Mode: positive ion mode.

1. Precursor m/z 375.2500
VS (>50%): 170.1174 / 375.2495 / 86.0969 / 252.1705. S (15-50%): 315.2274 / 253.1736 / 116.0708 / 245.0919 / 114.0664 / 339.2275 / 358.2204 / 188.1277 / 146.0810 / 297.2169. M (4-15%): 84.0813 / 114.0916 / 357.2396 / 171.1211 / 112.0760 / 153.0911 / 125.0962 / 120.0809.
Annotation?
Precursor loses H2O to 357.2396. Fragments with one fitting formula: 146.0810 C6H12NO3+, 120.0809 C8H10N+, 116.0708 C5H10NO2+, 114.0916 C6H12NO+, 114.0664 C4H8N3O+, 112.0760 C6H10NO+, 86.0969 C5H12N+, 84.0813 C5H10N+. Possible markers: 86.0969 (leucine or isoleucine immonium). No confident formula. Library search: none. Retention 129 s.

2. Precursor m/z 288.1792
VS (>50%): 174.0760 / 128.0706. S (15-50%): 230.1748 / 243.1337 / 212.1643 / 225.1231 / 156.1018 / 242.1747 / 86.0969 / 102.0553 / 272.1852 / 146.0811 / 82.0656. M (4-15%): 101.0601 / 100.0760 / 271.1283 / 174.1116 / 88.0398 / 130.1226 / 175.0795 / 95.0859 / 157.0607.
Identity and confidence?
Best ion formula, uncertain: C14H26NO5+. A better scan would help confirm this. Retention 129 s.
Annotated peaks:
- 82.0656 = C5H8N+
- 86.0969 = C5H12N+
- 88.0398 = C3H6NO2+
- 95.0859 = C7H11+
- 100.0760 = C5H10NO+
- 101.0601 = C5H9O2+
- 102.0553 = C4H8NO2+
- 128.0706 = C6H10NO2+
- 130.1226 = C7H16NO+
- 146.0811 = C6H12NO3+
- 156.1018 = C8H14NO2+
- 174.0760 = C7H12NO4+
- 212.1643 = C12H22NO2+
- 230.1748 = C12H24NO3+
- 242.1747 = C13H24NO3+

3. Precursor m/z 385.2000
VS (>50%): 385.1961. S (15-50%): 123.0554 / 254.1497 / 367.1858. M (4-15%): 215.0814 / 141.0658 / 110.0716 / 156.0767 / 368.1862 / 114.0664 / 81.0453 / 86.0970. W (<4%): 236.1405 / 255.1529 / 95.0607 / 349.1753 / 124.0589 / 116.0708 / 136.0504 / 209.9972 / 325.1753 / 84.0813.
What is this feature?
Fragments with one fitting formula: 156.0767 C6H10N3O2+, 141.0658 C6H9N2O2+, 123.0554 C6H7N2O+, 116.0708 C5H10NO2+, 114.0664 C4H8N3O+, 110.0716 C5H8N3+, 95.0607 C5H7N2+, 86.0970 C5H12N+, 84.0813 C5H10N+, 81.0453 C4H5N2+. Possible markers: 110.0716 (histidine immonium). No confident formula. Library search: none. Retention 130 s.

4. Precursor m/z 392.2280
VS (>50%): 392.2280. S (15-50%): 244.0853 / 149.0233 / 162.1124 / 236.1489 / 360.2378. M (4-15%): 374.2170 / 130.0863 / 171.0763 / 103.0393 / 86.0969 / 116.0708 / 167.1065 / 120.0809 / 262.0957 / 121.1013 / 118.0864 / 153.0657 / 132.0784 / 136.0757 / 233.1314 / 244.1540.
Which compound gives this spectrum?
Fragments with one fitting formula: 171.0763 C7H11N2O3+, 136.0757 C8H10NO+, 130.0863 C6H12NO2+, 120.0809 C8H10N+, 118.0864 C5H12NO2+, 116.0708 C5H10NO2+, 103.0393 C4H7O3+, 86.0969 C5H12N+. Possible markers: 136.0757 (tyrosine immonium), 120.0809 (phenylalanine immonium), 86.0969 (leucine or isoleucine immonium). No confident formula. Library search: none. Retention 128 s.

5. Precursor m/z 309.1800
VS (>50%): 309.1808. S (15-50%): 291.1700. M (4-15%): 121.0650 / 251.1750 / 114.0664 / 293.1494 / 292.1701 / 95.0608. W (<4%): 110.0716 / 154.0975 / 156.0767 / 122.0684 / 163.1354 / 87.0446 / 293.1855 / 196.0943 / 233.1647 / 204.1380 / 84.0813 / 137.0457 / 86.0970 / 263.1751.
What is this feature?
Best ion formula, uncertain: C16H25N2O4+. Retention 129 s.
Annotated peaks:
- 84.0813 = C5H10N+
- 86.0970 = C5H12N+
- 87.0446 = C4H7O2+
- 95.0608 = C5H7N2+
- 121.0650 = C8H9O+
- 163.1354 = C11H17N+•
- 204.1380 = C13H18NO+
- 233.1647 = C14H21N2O+
- 251.1750 = C14H23N2O2+
- 263.1751 = C15H23N2O2+
- 291.1700 = C16H23N2O3+
- 293.1494 = C15H21N2O4+
- 309.1808 = C16H25N2O4+ (precursor)

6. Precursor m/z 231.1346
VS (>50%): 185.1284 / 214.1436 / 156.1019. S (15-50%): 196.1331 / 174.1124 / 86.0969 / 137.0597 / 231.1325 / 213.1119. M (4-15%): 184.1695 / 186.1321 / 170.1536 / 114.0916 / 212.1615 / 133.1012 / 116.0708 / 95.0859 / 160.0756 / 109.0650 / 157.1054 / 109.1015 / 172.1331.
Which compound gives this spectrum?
Precursor loses C2H5NO2 to 156.1019. Fragments with one fitting formula: 156.1019 C8H14NO2+, 116.0708 C5H10NO2+, 114.0916 C6H12NO+, 109.1015 C8H13+, 109.0650 C7H9O+, 95.0859 C7H11+, 86.0969 C5H12N+. Possible markers: 86.0969 (leucine or isoleucine immonium). No confident formula. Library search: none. Retention 130 s.

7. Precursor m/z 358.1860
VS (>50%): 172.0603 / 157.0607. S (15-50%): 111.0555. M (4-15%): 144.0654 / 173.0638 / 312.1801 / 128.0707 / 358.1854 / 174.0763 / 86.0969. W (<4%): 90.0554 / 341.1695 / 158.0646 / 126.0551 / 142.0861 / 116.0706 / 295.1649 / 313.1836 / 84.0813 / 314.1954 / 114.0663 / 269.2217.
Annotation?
Fragments with one fitting formula: 157.0607 C6H9N2O3+, 144.0654 C6H10NO3+, 128.0707 C6H10NO2+, 111.0555 C5H7N2O+. No confident formula. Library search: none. Retention 130 s.

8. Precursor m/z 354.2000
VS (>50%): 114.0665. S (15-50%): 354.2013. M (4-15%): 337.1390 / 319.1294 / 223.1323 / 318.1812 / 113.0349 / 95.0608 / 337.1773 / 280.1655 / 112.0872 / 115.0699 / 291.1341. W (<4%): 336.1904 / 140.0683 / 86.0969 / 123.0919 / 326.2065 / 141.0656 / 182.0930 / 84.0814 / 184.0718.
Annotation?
Fragments with one fitting formula: 114.0665 C4H8N3O+, 113.0349 C4H5N2O2+, 95.0608 C5H7N2+. Ranked ion formulas (unconfirmed): C15H29N3NaO5+ (64% of fragment height). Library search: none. Retention 130 s.

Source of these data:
Study organism: Homo sapiens
Instrument: Q Exactive
Preparation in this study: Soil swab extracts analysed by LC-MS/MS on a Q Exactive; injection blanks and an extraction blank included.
Run details: treatment: corpse decomposition; material: soil beneath corpse left hip; time: 14 days since placement; setting: pine forest; health: post rupture
Study: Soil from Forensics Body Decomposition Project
